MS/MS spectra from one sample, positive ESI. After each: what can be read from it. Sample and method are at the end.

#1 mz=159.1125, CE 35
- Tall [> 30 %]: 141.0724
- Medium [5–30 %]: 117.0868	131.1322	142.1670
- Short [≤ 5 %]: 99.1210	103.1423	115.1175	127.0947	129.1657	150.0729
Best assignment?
The ion is C7H15N2O2+. This scan alone may not settle the call. Some main peaks are unassigned, so the spectrum may be mixed. Eluted at 434 s.

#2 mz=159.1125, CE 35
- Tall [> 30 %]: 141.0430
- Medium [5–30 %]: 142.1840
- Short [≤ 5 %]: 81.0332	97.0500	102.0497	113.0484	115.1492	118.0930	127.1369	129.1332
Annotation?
The ion is C7H15N2O2+. This scan alone may not settle the call. Some main peaks are unassigned, so the spectrum may be mixed. Eluted at 436 s.

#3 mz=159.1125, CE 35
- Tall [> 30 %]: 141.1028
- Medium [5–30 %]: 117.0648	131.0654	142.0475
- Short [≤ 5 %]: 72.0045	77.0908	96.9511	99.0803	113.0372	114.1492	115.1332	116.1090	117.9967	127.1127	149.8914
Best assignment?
Best ion formula, uncertain: C7H15N2O2+. The spectrum may be mixed. Eluted at 439 s.
Assigned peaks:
141.1028 C7H13N2O+ (H2O lost)
117.0648 C4H9N2O2+ (C3H6 lost)

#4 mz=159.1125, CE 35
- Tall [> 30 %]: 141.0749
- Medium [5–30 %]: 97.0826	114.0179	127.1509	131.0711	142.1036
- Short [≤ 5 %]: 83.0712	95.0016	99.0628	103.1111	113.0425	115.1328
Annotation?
The ion is C7H15N2O2+. This scan alone may not settle the call. Some main peaks are unassigned, so the spectrum may be mixed. Eluted at 441 s.

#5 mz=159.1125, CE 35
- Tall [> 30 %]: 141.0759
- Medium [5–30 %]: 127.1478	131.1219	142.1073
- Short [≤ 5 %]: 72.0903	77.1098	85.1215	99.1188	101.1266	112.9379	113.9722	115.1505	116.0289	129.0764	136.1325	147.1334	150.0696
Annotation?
The ion is C7H15N2O2+. This scan alone may not settle the call. Some main peaks are unassigned, so the spectrum may be mixed. Eluted at 445 s.

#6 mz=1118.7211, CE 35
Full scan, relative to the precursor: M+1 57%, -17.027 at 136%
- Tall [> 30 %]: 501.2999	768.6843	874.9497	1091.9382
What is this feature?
Tentatively Aureobasidin A, CCC(C)C1NC(=O)C2CCCN2C(=O)C(Cc2ccccc2)N(C)C(=O)C(Cc2ccccc2)NC(=O)C(C(C)C)N(C)C(=O)C(C(C)CC)OC(=O)C(C(C)(C)O)N(C)C(=O)C(CC(C)C)NC(=O)C(C(C)C)N(C)C1=O or a related isomer (C60H92N8O11, [M+NH4]+). This ion alone may not settle the call. Eluted at 466 s.

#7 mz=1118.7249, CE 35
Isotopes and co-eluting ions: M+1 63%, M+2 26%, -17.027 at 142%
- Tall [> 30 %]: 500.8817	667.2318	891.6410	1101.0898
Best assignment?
Tentatively Aureobasidin A, CCC(C)C1NC(=O)C2CCCN2C(=O)C(Cc2ccccc2)N(C)C(=O)C(Cc2ccccc2)NC(=O)C(C(C)C)N(C)C(=O)C(C(C)CC)OC(=O)C(C(C)(C)O)N(C)C(=O)C(CC(C)C)NC(=O)C(C(C)C)N(C)C1=O or a related isomer (C60H92N8O11, [M+NH4]+). This ion alone may not settle the call. Eluted at 489 s.
Assigned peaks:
667.2318 C31H35N6O11+

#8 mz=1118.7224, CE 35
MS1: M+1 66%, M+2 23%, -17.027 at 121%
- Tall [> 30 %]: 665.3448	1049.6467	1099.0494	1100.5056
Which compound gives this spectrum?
Best ion formula, uncertain: C60H96N9O11+. This ion alone may not settle the call. Some main peaks are unassigned, so the spectrum may be mixed. Eluted at 512 s.

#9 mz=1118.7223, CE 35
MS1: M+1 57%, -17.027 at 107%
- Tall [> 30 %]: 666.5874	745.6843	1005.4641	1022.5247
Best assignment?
Best ion formula, uncertain: C60H96N9O11+. This ion alone may not settle the call. Some main peaks are unassigned, so the spectrum may be mixed. Eluted at 517 s.

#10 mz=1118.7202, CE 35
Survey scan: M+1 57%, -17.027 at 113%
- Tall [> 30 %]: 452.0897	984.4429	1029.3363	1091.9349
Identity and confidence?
Best ion formula, uncertain: C60H96N9O11+. This ion alone may not settle the call. Some main peaks are unassigned, so the spectrum may be mixed. Eluted at 519 s.

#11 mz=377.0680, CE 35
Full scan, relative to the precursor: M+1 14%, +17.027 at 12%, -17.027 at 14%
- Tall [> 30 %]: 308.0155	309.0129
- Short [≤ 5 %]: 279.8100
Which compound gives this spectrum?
Likely inorganic or metal-containing ion. This scan alone may not settle the call. Eluted at 604 s.

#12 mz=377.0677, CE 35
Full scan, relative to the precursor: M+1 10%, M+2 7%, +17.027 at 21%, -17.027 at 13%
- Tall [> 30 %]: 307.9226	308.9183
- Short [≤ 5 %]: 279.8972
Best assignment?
Likely inorganic or metal-containing ion. This scan alone may not settle the call. Eluted at 607 s.

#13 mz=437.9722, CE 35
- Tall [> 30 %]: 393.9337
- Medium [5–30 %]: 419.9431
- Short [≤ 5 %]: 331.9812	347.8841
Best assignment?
Likely inorganic or metal-containing ion. This scan alone may not settle the call. Eluted at 612 s.

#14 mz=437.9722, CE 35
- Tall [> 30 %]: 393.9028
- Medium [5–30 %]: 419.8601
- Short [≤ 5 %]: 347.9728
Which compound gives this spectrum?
Likely inorganic or metal-containing ion. This scan alone may not settle the call. Eluted at 613 s.

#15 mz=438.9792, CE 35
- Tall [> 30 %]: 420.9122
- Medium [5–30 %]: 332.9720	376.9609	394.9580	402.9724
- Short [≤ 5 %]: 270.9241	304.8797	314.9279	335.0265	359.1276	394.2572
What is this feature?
Likely inorganic or metal-containing ion. This scan alone may not settle the call. Eluted at 615 s.

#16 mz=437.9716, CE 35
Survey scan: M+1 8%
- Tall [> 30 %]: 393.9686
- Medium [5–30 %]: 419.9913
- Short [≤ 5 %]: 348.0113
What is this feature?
Likely inorganic or metal-containing ion. This scan alone may not settle the call. Eluted at 617 s.

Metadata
Study organism: Brassica oleracea var. capitata
Acquired on: LTQ-FT (Thermo Fisher Scientific)
Run details: organism: Brassica oleracea var. capitata; cultivar: Satsuki Jouou; tissue: leaf
Data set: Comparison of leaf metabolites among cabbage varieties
